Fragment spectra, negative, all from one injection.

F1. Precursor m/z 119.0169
strong (>30%): 59.0135 [C2H3O2- loss of C2H4S]
Result: Likely formula C4H8O2S ([M-H]-, ion C4H7O2S-). This scan alone may not settle the call. Estimated probability 0.83. The spectrum may be mixed. Retention 4.4 min. CE 35.
Chance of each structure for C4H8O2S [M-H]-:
3-(Methylthio)propionic acid, CSCCC(=O)O 0.25
2-sulfanylethyl acetate, CC(=O)OCCS 0.03
something else 0.72

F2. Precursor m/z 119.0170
strong (>30%): 59.0136 [C2H3O2- loss of C2H4S] 61.0178
medium (5-30%): 77.0543
weak (<5%): 92.0265 60.0169
Result: Likely formula C4H8O2S ([M-H]-, ion C4H7O2S-). This scan alone may not settle the call. Estimated probability 0.83. Retention 4.5 min. CE 35.
Chance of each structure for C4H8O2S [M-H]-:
3-(Methylthio)propionic acid, CSCCC(=O)O 0.25
2-sulfanylethyl acetate, CC(=O)OCCS 0.03
something else 0.72

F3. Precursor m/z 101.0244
strong (>30%): 59.0135 [C2H3O2- loss of C2H2O] 57.0342 [C3H5O- loss of CO2] 60.0169 101.0241 [precursor]
medium (5-30%): 74.0033 73.0293 [C3H5O2- loss of CO] 57.9631 79.9649 53.8957 85.0550 59.9670 89.9532
Result: Composition C4H5O3-; not identified further. This scan alone may not settle the call. Estimated probability 0.98. Retention 4.5 min. CE 35.

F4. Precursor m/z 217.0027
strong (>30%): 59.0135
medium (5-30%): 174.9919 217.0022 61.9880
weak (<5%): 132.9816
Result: Losses from the precursor: C2H2O to 174.9919. Fragments with one fitting formula: 59.0135 C2H3O2-. Formula: undetermined. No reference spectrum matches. Retention 4.5 min. CE 35.

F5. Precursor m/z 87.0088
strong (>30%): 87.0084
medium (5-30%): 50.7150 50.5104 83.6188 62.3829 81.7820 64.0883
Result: Best ion formula, uncertain: C3H3O3-. This scan alone may not settle the call. Retention 4.5 min. CE 35.

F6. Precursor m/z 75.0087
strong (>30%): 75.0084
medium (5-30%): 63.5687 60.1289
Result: Composition C2H3O3-; not identified further. This scan alone may not settle the call. Retention 4.5 min. CE 35.

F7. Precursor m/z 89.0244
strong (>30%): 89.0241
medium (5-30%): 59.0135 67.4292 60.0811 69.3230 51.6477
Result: Composition C3H5O3-; not identified further. This scan alone may not settle the call. Retention 4.5 min. CE 35.

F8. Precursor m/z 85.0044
strong (>30%): 85.0041 [precursor]
medium (5-30%): 57.9931 [CNO2- loss of HCN]
weak (<5%): 50.7146 54.5724 75.9413
Result: Likely formula C2H2N2O2 ([M-H]-, ion C2HN2O2-). This scan alone may not settle the call. Estimated probability 0.88. Retention 4.6 min. CE 35.

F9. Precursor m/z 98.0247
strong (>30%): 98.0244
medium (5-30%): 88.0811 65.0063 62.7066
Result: Composition C4H4NO2-; not identified further. This scan alone may not settle the call. Retention 4.6 min. CE 35.

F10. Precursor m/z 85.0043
strong (>30%): 85.0040 [precursor]
medium (5-30%): 57.9931 [CNO2- loss of HCN]
weak (<5%): 50.7148 74.5784 52.0282
Result: Likely formula C2H2N2O2 ([M-H]-, ion C2HN2O2-). This scan alone may not settle the call. Estimated probability 0.93. Retention 4.5 min. CE 35.
Chance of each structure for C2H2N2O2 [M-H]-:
1-cyano-N-hydroxyformamide, N#CC(=O)NO 0.43
Furoxan, [O-][n+]1ccno1 0.06
N-(2-hydroxyiminoethenylidene)hydroxylamine, ON=C=C=NO 0.03
something else 0.48

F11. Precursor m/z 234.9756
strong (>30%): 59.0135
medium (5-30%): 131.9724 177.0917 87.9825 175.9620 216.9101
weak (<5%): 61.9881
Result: Fragments with one fitting formula: 59.0135 C2H3O2-. Tentative formulas, best first: C6H4ClN2O6-, score 0.22. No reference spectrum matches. Retention 4.5 min. CE 35.

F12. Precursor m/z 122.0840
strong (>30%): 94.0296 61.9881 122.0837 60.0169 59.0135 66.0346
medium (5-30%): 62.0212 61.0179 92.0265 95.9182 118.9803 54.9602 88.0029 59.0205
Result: Fragments with one fitting formula: 66.0346 C4H4N-. Formula: undetermined. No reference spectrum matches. Retention 4.4 min. CE 35.

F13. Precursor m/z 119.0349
strong (>30%): 59.0135 [C2H3O2- loss of C2H4O2]
Result: Composition C4H7O4-; not identified further. This scan alone may not settle the call. Estimated probability 0.98. The spectrum may be mixed. Retention 4.4 min. CE 35.

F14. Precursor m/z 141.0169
strong (>30%): 59.0135 [C2H3O2- loss of C2H3NaO2]
Result: Likely formula C4H8O4 ([M+Na-2H]-, ion C4H6NaO4-). This ion alone may not settle the call. Estimated probability 0.83. Retention 4.4 min. CE 35.

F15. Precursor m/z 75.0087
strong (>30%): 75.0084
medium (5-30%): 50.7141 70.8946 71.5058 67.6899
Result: Composition C2H3O3-; not identified further. This scan alone may not settle the call. Retention 4.5 min. CE 35.

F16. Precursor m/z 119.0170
strong (>30%): 59.0135 [C2H3O2- loss of C2H4S]
Result: Likely formula C4H8O2S ([M-H]-, ion C4H7O2S-). This scan alone may not settle the call. Estimated probability 0.83. The spectrum may be mixed. Retention 4.6 min. CE 35.
Chance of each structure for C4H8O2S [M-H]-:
3-(Methylthio)propionic acid, CSCCC(=O)O 0.25
2-sulfanylethyl acetate, CC(=O)OCCS 0.03
something else 0.72

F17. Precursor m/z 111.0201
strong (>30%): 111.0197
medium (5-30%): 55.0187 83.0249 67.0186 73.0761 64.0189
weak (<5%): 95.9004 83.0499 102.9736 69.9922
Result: Likely formula C4H4N2O2 ([M-H]-, ion C4H3N2O2-). Retention 4.6 min. CE 35.

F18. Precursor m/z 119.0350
strong (>30%): 59.0135 [C2H3O2- loss of C2H4O2]
Result: Composition C4H7O4-; not identified further. This scan alone may not settle the call. Estimated probability 0.98. The spectrum may be mixed. Retention 4.5 min. CE 35.

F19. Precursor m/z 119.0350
strong (>30%): 59.0136 [C2H3O2- loss of C2H4O2]
Result: Composition C4H7O4-; not identified further. This scan alone may not settle the call. Estimated probability 0.98. The spectrum may be mixed. Retention 4.6 min. CE 35.

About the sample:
Organism or sample type: Homo sapiens
MS platform: Thermo Orbitrap Fusion Lumos Tribrid
Material: pre-infusion CD19 CAR-T cells
Clinical group: leukemia
Method: HILIC negative mode
Run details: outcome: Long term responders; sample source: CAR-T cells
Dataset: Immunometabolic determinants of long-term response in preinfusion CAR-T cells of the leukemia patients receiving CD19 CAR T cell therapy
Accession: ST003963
